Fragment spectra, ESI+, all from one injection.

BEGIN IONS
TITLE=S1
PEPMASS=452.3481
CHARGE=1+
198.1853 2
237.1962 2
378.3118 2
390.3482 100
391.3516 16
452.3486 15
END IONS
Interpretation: Formula candidates: C25H46N3O4+ 0.50. The first would be C25H45N3O4 as [M+H]+. Observed at 296 s.

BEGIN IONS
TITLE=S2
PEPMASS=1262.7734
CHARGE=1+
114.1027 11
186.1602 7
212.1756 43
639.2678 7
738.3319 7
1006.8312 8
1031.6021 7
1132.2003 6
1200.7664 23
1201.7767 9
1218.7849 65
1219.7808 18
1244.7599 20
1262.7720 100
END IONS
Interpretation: Precursor loses H2O to 1244.7599, CO2 to 1218.7849. Low-mass fragments fit 114.1027 C5H12N3+. Observed at 296 s.

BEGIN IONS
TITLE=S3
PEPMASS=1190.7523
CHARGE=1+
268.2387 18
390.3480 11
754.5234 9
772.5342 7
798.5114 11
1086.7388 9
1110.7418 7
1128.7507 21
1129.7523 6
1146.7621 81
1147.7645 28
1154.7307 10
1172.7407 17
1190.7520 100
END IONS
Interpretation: Precursor loses H2O to 1172.7407, 2 H2O to 1154.7307, CO2 to 1146.7621. Observed at 297 s.

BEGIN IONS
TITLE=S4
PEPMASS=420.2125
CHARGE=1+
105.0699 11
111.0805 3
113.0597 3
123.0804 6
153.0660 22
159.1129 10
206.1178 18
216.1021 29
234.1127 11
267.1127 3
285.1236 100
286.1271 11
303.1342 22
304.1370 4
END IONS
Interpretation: C21H30N3O6+; most likely C21H29N3O6 as [M+H]+. No structure assigned. Confidence 0.84. Observed at 298 s.
Assigned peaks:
- 105.0699 C8H9+
- 123.0804 C8H11O+
- 153.0660 C7H9N2O2+
- 159.1129 C7H15N2O2+
- 206.1178 C12H16NO2+
- 216.1021 C13H14NO2+
- 234.1127 C13H16NO3+
- 285.1236 C16H17N2O3+
- 303.1342 C16H19N2O4+

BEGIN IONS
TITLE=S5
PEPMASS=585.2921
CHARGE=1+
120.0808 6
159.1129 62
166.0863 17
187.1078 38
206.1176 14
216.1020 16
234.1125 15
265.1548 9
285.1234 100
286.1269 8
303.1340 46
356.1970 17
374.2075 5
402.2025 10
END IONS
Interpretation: C30H41N4O8+; most likely C30H40N4O8 as [M+H]+. No structure assigned. Class: Carboxylic acids and derivatives. Confidence 0.90. Observed at 299 s.
Assigned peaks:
- 120.0808 C8H10N+
- 159.1129 C7H15N2O2+
- 166.0863 C9H12NO2+
- 187.1078 C8H15N2O3+
- 206.1176 C12H16NO2+
- 216.1020 C13H14NO2+
- 234.1125 C13H16NO3+
- 265.1548 C14H21N2O3+
- 285.1234 C16H17N2O3+
- 303.1340 C16H19N2O4+
- 356.1970 C20H26N3O3+
- 374.2075 C20H28N3O4+
- 402.2025 C21H28N3O5+

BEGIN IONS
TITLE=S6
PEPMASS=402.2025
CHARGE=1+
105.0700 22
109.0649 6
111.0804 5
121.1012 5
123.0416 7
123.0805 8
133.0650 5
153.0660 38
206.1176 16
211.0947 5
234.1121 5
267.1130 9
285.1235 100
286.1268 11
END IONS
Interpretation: Tentative composition C21H28N3O5+. Confidence 0.56. Observed at 300 s.
Assigned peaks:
- 105.0700 C8H9+
- 109.0649 C7H9O+
- 111.0804 C7H11O+
- 121.1012 C9H13+
- 123.0805 C8H11O+
- 133.0650 C9H9O+
- 153.0660 C7H9N2O2+
- 206.1176 C12H16NO2+
- 234.1121 C13H16NO3+
- 267.1130 C16H15N2O2+
- 285.1235 C16H17N2O3+

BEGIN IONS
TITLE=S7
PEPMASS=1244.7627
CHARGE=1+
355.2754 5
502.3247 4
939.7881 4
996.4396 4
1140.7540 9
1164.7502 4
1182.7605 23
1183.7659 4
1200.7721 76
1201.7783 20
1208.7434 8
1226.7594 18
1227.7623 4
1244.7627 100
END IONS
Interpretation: Precursor loses 2 H2O to 1208.7434, CO2 to 1200.7721. Observed at 301 s.

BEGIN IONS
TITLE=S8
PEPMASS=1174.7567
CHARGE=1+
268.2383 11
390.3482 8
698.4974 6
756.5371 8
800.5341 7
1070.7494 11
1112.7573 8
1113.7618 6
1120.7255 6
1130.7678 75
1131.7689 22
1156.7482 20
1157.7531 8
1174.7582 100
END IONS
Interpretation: Precursor loses H2O to 1156.7482, CO2 to 1130.7678. Observed at 301 s.

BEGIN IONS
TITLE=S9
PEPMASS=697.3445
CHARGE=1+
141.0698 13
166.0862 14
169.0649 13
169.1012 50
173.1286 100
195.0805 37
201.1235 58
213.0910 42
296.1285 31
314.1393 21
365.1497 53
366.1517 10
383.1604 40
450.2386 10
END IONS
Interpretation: Low-mass fragments fit 169.1012 C13H13+, 141.0698 C11H9+. Observed at 301 s.

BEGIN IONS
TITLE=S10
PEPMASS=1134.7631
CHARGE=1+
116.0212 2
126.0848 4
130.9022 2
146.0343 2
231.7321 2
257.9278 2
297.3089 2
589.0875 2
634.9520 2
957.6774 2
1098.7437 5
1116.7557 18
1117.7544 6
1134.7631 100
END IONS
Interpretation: Precursor loses H2O to 1116.7557, 2 H2O to 1098.7437. Observed at 303 s.

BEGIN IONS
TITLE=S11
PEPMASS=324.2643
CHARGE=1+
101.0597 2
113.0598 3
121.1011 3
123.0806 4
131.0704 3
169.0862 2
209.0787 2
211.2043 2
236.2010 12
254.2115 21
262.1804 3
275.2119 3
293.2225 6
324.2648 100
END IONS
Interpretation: C18H34N3O2+; most likely C18H33N3O2 as [M+H]+. No structure assigned. Confidence 0.71. Observed at 305 s.
Assigned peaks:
- 101.0597 C5H9O2+
- 113.0598 C6H9O2+
- 121.1011 C9H13+
- 123.0806 C8H11O+
- 236.2010 C15H26NO+ (C3H8N2O lost)
- 254.2115 C15H28NO2+ (C3H6N2 lost)
- 275.2119 C17H27N2O+ (CH7NO lost)
- 293.2225 C17H29N2O2+ (CH5N lost)
- 324.2648 precursor

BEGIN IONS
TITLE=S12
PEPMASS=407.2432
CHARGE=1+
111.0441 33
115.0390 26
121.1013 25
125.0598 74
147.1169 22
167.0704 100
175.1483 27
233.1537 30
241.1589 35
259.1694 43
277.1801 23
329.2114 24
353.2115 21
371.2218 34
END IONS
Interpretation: C23H35O6+; most likely C23H34O6 as [M+H]+. No structure assigned. Confidence 0.83. Observed at 307 s.
Assigned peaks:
- 111.0441 C6H7O2+
- 115.0390 C5H7O3+
- 121.1013 C9H13+
- 125.0598 C7H9O2+
- 147.1169 C11H15+
- 167.0704 C9H11O3+
- 175.1483 C13H19+
- 233.1537 C15H21O2+
- 241.1589 C17H21O+
- 259.1694 C17H23O2+
- 277.1801 C17H25O3+
- 329.2114 C21H29O3+ (C2H6O3 lost)
- 353.2115 C23H29O3+ (3 H2O lost)
- 371.2218 C23H31O4+ (2 H2O lost)

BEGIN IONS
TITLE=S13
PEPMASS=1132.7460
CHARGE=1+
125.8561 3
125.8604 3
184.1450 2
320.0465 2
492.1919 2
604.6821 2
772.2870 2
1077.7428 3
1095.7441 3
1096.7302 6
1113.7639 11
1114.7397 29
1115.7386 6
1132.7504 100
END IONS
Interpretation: Precursor loses H2O to 1114.7397, 2 H2O to 1096.7302. Observed at 308 s.

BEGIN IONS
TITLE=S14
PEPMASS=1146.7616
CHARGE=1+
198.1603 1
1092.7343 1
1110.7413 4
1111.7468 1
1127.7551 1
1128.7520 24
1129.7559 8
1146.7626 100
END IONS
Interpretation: Precursor loses H2O to 1128.7520, 2 H2O to 1110.7413. Observed at 309 s.

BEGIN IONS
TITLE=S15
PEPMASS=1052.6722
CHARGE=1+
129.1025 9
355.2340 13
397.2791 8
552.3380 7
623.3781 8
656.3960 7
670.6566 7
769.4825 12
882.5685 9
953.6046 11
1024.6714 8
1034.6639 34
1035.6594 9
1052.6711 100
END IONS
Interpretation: Precursor loses H2O to 1034.6639. Low-mass fragments fit 129.1025 C6H13N2O+. Observed at 309 s.

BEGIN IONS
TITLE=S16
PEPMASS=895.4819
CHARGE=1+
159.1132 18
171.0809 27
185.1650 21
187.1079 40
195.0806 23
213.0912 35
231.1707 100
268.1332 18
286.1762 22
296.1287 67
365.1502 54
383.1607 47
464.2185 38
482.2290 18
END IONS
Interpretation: Low-mass fragments fit 159.1132 C7H15N2O2+. Observed at 311 s.

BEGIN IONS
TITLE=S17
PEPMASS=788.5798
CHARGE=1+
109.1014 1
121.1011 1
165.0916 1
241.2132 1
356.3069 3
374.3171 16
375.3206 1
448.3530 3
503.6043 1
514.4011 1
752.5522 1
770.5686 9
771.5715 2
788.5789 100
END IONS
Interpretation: Precursor loses H2O to 770.5686. Low-mass fragments fit 109.1014 C8H13+. Observed at 311 s.

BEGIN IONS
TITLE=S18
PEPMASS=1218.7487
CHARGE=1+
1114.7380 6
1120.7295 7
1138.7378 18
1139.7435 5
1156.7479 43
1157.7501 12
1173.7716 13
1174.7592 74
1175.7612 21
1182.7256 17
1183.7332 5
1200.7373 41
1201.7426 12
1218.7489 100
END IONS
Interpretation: Precursor loses H2O to 1200.7373, 2 H2O to 1182.7256, CO2 to 1174.7592. Observed at 312 s.

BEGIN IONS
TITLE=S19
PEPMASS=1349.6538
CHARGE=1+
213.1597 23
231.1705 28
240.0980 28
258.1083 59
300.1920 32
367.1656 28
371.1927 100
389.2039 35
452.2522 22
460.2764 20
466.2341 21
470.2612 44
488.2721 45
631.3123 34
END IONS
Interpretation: Unknown. Observed at 313 s.

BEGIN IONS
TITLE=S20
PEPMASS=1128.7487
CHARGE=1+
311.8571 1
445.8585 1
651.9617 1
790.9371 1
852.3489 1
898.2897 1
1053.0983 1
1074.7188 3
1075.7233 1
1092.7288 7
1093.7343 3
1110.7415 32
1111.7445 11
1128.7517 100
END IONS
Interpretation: Precursor loses H2O to 1110.7415, 2 H2O to 1092.7288. Observed at 318 s.

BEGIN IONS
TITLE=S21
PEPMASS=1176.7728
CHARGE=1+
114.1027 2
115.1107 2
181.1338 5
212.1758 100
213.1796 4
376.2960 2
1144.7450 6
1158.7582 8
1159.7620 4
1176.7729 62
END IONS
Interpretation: Tentative composition C60H103N11NaO11+. Confidence 0.55. Observed at 319 s.
Assigned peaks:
- 181.1338 C10H17N2O+
- 212.1758 C11H22N3O+
- 1144.7450 C59H99N11NaO10+ (CH4O lost)
- 1158.7582 C60H101N11NaO10+ (H2O lost)
- 1176.7729 precursor

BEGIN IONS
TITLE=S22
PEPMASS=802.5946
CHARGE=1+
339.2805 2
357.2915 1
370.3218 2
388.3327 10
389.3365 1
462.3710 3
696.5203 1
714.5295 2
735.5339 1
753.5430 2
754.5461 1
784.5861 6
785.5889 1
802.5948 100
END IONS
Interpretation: Precursor loses H2O to 784.5861. Observed at 319 s.

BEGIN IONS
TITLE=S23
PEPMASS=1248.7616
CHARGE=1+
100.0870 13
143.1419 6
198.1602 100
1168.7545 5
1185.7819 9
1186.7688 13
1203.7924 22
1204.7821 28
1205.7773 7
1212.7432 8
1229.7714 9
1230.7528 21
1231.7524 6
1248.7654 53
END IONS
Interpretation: Precursor loses H2O to 1230.7528. Low-mass fragments fit 100.0870 C4H10N3+. Observed at 319 s.

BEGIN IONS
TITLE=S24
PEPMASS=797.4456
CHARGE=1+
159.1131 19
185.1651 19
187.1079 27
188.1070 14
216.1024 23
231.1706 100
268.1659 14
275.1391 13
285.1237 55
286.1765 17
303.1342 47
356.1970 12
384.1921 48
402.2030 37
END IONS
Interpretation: Low-mass fragments fit 159.1131 C7H15N2O2+. Observed at 321 s.

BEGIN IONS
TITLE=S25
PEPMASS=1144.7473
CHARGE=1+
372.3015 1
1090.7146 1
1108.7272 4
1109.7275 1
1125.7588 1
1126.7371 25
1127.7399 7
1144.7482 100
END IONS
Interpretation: C59H106N3O18+; most likely C59H105N3O18 as [M+H]+. No structure assigned. Class: Macrolides and analogues. Confidence 0.74. Observed at 322 s.
Structure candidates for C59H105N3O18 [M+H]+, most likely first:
- CN=C(N)NCCCC=CCCCC(C)CC(C)C1OC(=O)C(C)C(O)CCC(C)C(O)CC(O)C(C)C(O)CCC(C)C(O)CC2(O)OC(CC(O)CC(OC(=O)CC(=O)O)CC(O)C(C)C(O)C=CC=CC1C)CC(O)C2O (0.26)
- Antibiotic AK 15-2, CNC(=N)NCCCC=CCCCC(C)CC(C)C1CC=CC=CC(O)C(C)C(O)CC(O)CC(OC(=O)CC(=O)O)CC2CC(O)C(O)C(O)(CC(O)C(C)CCC(O)C(C)C(O)C(C)C(O)C(C)CCC(O)C(C)C(=O)O1)O2 (0.14)
- CNC(=N)NCCCC=CCCCC(C)CC(C)C1OC(=O)C(C)C(O)CCC(C)C(O)CC(O)C(C)C(O)CCC(C)C(O)CC2(O)OC(CC(OC(=O)CC(=O)O)CC(O)CC(O)C(C)C(O)C=CC=CC1C)CC(O)C2O (0.12)
- CN=C(N)NCCCC=CCCCC(C)CC(C)C1OC(=O)C(C)C(O)CCC(C)C(O)C(C)C(O)C(C)C(O)CCCC(O)CC2(O)OC(CC(OC(=O)CC(=O)O)CC(O)CC(O)C(C)C(O)C=CC=CC1C)CC(O)C2O (0.08)
- CC1=CCCC(C)C(C(C)CC(C)CCCC=CCCCN=C(N)N)OC(=O)C(C)C(O)C=CC(C)C(O)C(C)C(O)C(C)C(O)CCCC(O)CC2(O)OC(CC(OC(=O)CC(=O)O)CC(O)CC(O)C(C)C1O)CC(O)C2O (0.07)
- other (0.33)
Assigned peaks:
- 1108.7272 C59H102N3O16+ (2 H2O lost)
- 1126.7371 C59H104N3O17+ (H2O lost)
- 1144.7482 precursor

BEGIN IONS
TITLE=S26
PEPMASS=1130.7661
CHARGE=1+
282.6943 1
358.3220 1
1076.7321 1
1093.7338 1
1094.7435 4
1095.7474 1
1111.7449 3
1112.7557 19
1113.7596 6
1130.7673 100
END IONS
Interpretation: Precursor loses H2O to 1112.7557, 2 H2O to 1094.7435. Observed at 324 s.

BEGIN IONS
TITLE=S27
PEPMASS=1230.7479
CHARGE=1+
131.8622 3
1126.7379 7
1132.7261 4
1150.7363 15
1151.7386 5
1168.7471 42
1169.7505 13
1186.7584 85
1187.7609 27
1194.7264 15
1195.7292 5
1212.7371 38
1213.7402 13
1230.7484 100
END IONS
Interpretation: Tentatively CNC(=N)NCCCC=CCCCC(C)CC(C)C1OC(=O)C(C)C(O)CCC(C)C(O)CC(O)C(C)C(O)CCC(C)C(O)CC2(O)OC(CC(OC(=O)CC(=O)O)CC(O)CC(O)C(C)C(O)C=CC=CC1C)CC(OC(=O)CC(=O)O)C2O or a related isomer (C62H107N3O21, [M+H]+). Confidence 0.51. Observed at 325 s.
Structure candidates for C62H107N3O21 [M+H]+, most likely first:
- CNC(=N)NCCCC=CCCCC(C)CC(C)C1OC(=O)C(C)C(O)CCC(C)C(O)CC(O)C(C)C(O)CCC(C)C(O)CC2(O)OC(CC(OC(=O)CC(=O)O)CC(O)CC(O)C(C)C(O)C=CC=CC1C)CC(OC(=O)CC(=O)O)C2O (0.05)
- 19-O-Malonylniphimycin, CNC(=N)NCCCC=CCCCC(C)CC(C)C1OC(=O)C(C)C(O)CCC(C)C(O)C(C)C(O)C(C)C(O)CCCC(O)CC2(O)OC(CC(OC(=O)CC(=O)O)CC(O)CC(O)C(C)C(O)C=CC=CC1C)CC(OC(=O)CC(=O)O)C2O (0.05)
- other (0.90)
Assigned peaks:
- 1126.7379 C59H104N3O17+
- 1132.7261 C61H102N3O16+ (CH6O5 lost)
- 1150.7363 C61H104N3O17+ (CH4O4 lost)
- 1168.7471 C61H106N3O18+ (CH2O3 lost)
- 1186.7584 C61H108N3O19+ (CO2 lost)
- 1194.7264 C62H104N3O19+ (2 H2O lost)
- 1212.7371 C62H106N3O20+ (H2O lost)
- 1230.7484 precursor

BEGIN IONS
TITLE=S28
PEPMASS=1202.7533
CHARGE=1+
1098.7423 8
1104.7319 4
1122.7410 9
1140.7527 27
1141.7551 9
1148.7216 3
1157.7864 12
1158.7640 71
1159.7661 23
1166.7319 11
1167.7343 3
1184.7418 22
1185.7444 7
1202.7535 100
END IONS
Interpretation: Tentative composition C61H108N3O20+. Confidence 0.54. Observed at 330 s.
Assigned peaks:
- 1098.7423 C58H104N3O16+
- 1122.7410 C60H104N3O16+ (CH4O4 lost)
- 1140.7527 C60H106N3O17+ (CH2O3 lost)
- 1148.7216 C61H102N3O17+ (3 H2O lost)
- 1158.7640 C60H108N3O18+ (CO2 lost)
- 1166.7319 C61H104N3O18+ (2 H2O lost)
- 1184.7418 C61H106N3O19+ (H2O lost)
- 1202.7535 precursor

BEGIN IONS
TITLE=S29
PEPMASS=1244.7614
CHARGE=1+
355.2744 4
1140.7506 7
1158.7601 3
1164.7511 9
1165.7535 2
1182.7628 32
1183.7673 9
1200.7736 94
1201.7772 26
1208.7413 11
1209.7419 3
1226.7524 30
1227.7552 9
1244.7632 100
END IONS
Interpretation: Precursor loses H2O to 1226.7524, 2 H2O to 1208.7413, CO2 to 1200.7736. Observed at 330 s.

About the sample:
Organism: Streptomyces sp.
Mass spectrometer: Q Exactive
Preparation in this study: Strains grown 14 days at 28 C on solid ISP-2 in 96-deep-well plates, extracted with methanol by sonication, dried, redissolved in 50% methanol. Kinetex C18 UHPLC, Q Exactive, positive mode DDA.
Material: culture extract
Medium: ISP-2 agar
Extract: methanol
Method: C18 reversed phase, positive mode DDA, Q Exactive
Time: 14 days
Data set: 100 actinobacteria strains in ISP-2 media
